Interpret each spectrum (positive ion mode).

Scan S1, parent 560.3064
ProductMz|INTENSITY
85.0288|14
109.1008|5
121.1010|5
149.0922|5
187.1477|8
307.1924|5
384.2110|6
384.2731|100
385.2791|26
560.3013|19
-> Losses from the precursor: C6H8O6 to 384.2731. Fragments with one fitting formula: 121.1010 C9H13+, 85.0288 C4H5O2+. RT = 4.0 min

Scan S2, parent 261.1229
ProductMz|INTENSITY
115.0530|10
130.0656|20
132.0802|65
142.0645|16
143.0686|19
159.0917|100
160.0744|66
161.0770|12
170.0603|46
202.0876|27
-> [M+H]+ of C14H16N2O3; best candidate, uncertain: methyl (2S)-2-acetamido-3-(1H-indol-3-yl)propanoate, COC(=O)C(Cc1c[nH]c2ccccc12)NC(C)=O. (p = 0.50). RT = 3.8 min.
Structure candidates for C14H16N2O3 [M+H]+, most likely first: methyl (2S)-2-acetamido-3-(1H-indol-3-yl)propanoate, COC(=O)C(Cc1c[nH]c2ccccc12)NC(C)=O (0.50); N-acetyl-N-[2-(5-hydroxy-1H-indol-3-yl)ethyl]acetamide, CC(=O)N(CCc1c[nH]c2ccc(O)cc12)C(C)=O (0.03); something else (0.47)
Assigned peaks: m/z 115.0530 C9H7+; m/z 130.0656 C9H8N+; m/z 132.0802 C9H10N+; m/z 142.0645 C10H8N+; m/z 159.0917 C10H11N2+; m/z 160.0744 C10H10NO+; m/z 170.0603 C11H8NO+

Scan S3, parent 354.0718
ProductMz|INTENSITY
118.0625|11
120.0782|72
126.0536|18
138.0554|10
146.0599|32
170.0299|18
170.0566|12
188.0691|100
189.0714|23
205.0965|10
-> Ion formula probably C15H14F2N3O3S+. This scan alone may not settle the call. (p = 0.84). RT = 3.3 min.
Assigned peaks: m/z 126.0536 C6H8NO2+; m/z 170.0299 C7H7FN2S+•; m/z 188.0691 C11H10NO2+; m/z 205.0965 C11H13N2O2+

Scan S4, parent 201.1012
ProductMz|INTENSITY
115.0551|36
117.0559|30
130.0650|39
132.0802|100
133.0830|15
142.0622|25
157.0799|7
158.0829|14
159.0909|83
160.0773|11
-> Tentative formulas, best first: C12H13N2O+, score 0.54. The first would be C12H12N2O as [M+H]+. Assuming C12H13N2O+: main product ions: 159.0909 C10H11N2+, 132.0802 C9H10N+, 130.0650 C9H8N+. Losses from the precursor: C2H2O to 159.0909. RT = 3.1 min

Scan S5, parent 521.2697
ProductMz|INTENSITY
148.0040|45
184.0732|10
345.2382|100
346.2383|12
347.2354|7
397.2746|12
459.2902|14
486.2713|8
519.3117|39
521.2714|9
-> Ion formula probably C26H42NaO9+. RT = 4.9 min

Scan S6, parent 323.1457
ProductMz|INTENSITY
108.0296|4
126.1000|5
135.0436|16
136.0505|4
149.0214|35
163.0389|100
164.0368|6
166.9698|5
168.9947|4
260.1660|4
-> Not annotated. RT = 5.2 min

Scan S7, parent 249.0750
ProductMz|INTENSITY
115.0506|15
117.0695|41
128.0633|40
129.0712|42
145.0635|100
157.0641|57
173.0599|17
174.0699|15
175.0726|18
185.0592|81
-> C13H13O5+; most likely C13H12O5 as [M+H]+. No structure assigned. This scan alone may not settle the call. (p = 0.80). RT = 2.6 min.
Structure candidates for C13H12O5 [M+H]+, most likely first: O=C1OCC2C1Cc1cc3c(cc1C2O)OCO3 (0.20); O=C1OCC2C1COC2c1ccc2c(c1)OCO2 (0.07); O=C1OCC2Cc3c(cc4c(c3O)OCO4)CC12 (0.03); something else (0.70)
Assigned peaks: m/z 117.0695 C9H9+; m/z 145.0635 C10H9O+; m/z 157.0641 C11H9O+; m/z 173.0599 C11H9O2+; m/z 185.0592 C12H9O2+

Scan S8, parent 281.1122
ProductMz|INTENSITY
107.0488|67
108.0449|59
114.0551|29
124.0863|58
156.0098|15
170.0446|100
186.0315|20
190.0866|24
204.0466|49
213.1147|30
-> Fragments with one fitting formula: 124.0863 C6H10N3+, 114.0551 C5H8NO2+, 107.0488 C7H7O+. RT = 2.4 min

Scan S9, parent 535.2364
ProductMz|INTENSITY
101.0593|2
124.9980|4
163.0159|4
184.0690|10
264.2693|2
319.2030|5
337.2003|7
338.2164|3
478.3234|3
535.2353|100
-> Composition C32H33FN2NaO3+; not identified further. This ion alone may not settle the call. RT = 7.2 min

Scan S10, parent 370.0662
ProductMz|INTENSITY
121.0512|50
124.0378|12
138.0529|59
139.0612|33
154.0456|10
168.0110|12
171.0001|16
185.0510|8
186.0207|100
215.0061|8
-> [M+H]+ of C15H13F2N3O4S; best candidate, uncertain: COc1c(CS(=O)c2nc3ccc(OC(F)F)cc3[nH]2)[nH]ccc1=O. (p = 0.61). RT = 3.6 min.
Structure candidates for C15H13F2N3O4S [M+H]+, most likely first: COc1c(CS(=O)c2nc3ccc(OC(F)F)cc3[nH]2)[nH]ccc1=O (0.61); COc1ccnc(CS(=O)c2nc3ccc(OC(F)F)cc3[nH]2)c1O (in silico) (0.04); something else (0.35)
Assigned peaks: m/z 121.0512 C7H7NO+•; m/z 154.0456 C8H6F2N+; m/z 186.0207 C7H8NO3S+

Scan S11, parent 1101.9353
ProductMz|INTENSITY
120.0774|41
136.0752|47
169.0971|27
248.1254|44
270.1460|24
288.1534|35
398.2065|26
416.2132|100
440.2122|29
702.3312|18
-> Fragments with one fitting formula: 136.0752 C8H10NO+. Possible markers: 136.0752 (tyrosine immonium). RT = 5.5 min

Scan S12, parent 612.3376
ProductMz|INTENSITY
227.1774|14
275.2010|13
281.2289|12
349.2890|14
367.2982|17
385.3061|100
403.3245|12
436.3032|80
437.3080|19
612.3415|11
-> Ion formula probably C31H50NO11+. RT = 4.7 min

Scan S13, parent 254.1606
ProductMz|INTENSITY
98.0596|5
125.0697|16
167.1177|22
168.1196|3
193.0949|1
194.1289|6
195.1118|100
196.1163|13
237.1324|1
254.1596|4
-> [M+H]+ of C11H19N5O2; a weak lead is Verpacamide A, NC(N)=NCCCC1NC(=O)C2CCCN2C1=O or something close to it. Class: Carboxylic acids and derivatives. (p = 0.59). RT = 0.4 min.
Structure candidates for C11H19N5O2 [M+H]+, most likely first: Verpacamide A, NC(N)=NCCCC1NC(=O)C2CCCN2C1=O (0.59); something else (0.41)
Assigned peaks: m/z 98.0596 C5H8NO+; m/z 125.0697 C6H9N2O+; m/z 167.1177 C9H15N2O+; m/z 194.1289 C10H16N3O+; m/z 195.1118 C10H15N2O2+; m/z 254.1596 precursor

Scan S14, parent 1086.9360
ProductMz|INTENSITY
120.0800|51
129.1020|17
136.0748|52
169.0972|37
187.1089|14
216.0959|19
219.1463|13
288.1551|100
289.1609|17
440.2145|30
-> Fragments with one fitting formula: 129.1020 C6H13N2O+, 120.0800 C8H10N+. Possible markers: 120.0800 (phenylalanine immonium). RT = 5.7 min

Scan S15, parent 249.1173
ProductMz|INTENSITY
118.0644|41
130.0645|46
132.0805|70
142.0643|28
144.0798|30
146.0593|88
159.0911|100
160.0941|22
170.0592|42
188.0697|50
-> Fragments with one fitting formula: 159.0911 C10H11N2+, 144.0798 C10H10N+, 142.0643 C10H8N+, 132.0805 C9H10N+, 130.0645 C9H8N+, 118.0644 C8H8N+. Possible markers: 159.0911 (tryptophan immonium), 130.0645 (indole methylene). RT = 3.1 min

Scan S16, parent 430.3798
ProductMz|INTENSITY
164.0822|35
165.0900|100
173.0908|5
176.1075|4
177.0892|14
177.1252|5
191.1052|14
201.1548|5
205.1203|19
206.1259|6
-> Tentative formulas, best first: C25H53NO2P+, score 0.10. Fragments with one fitting formula: 173.0908 C7H13N2O3+. RT = 10.3 min

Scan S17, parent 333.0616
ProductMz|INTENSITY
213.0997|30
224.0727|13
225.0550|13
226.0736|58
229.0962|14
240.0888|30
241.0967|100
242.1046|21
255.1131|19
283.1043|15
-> Composition C12H14N4NaO4S+; not identified further. This ion alone may not settle the call. RT = 3.8 min

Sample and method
Sample origin: Homo sapiens
MS platform: maXis
Sample metadata: material: plasma
Dataset: S aureus infection biomarkers
